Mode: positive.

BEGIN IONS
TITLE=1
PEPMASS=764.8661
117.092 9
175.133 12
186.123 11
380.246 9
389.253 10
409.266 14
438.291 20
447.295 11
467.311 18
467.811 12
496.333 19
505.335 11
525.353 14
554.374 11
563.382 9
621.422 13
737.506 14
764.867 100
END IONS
Small ions: 117.092 C6H13O2+. No formula scored well. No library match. Eluted at 10.8 min.

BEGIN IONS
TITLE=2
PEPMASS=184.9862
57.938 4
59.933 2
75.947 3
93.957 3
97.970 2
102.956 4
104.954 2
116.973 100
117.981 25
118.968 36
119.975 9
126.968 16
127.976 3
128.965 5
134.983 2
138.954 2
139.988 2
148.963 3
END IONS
Likely inorganic or metal-containing ion. (p = 0.80). Eluted at 10.9 min.

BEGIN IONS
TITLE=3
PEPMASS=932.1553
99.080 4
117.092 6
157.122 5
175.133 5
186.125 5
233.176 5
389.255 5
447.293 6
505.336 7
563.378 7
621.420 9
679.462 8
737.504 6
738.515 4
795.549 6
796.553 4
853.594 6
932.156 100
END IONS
Small ions: 117.092 C6H13O2+. No formula scored well. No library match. Eluted at 10.7 min.

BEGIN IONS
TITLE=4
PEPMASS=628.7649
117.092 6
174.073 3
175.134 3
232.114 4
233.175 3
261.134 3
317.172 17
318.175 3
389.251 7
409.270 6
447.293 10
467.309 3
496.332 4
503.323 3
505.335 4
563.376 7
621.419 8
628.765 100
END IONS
Small ions: 117.092 C6H13O2+. No formula scored well. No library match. Eluted at 10.7 min.

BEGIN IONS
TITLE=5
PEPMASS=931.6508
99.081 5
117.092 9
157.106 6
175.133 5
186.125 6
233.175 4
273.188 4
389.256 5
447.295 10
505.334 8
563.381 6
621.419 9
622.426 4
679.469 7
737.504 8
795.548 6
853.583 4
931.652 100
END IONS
Small ions: 117.092 C6H13O2+, 99.081 C6H11O+. No formula scored well. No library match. Eluted at 10.8 min.

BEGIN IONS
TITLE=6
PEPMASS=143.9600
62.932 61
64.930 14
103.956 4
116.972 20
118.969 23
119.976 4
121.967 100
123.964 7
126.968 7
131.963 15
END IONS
Likely inorganic or metal-containing ion. (p = 0.80). Eluted at 10.6 min.

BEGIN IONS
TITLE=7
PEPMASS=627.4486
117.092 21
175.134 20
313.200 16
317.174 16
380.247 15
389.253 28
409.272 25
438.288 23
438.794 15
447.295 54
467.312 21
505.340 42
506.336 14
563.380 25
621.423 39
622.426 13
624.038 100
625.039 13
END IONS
Small ions: 117.092 C6H13O2+. No formula scored well. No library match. Eluted at 10.7 min.

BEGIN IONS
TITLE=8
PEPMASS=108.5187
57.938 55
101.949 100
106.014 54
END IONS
Likely inorganic or metal-containing ion. (p = 0.80). Eluted at 10.8 min.

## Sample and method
Organism or sample type: Homo sapiens
Instrument: maXis
Preparation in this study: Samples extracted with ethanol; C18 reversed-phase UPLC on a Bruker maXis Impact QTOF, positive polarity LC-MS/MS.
Clinical group: healthy late preterm infant
Material: oral cavity swab
Method: C18 RP-UPLC maXis Impact positive mode
MassIVE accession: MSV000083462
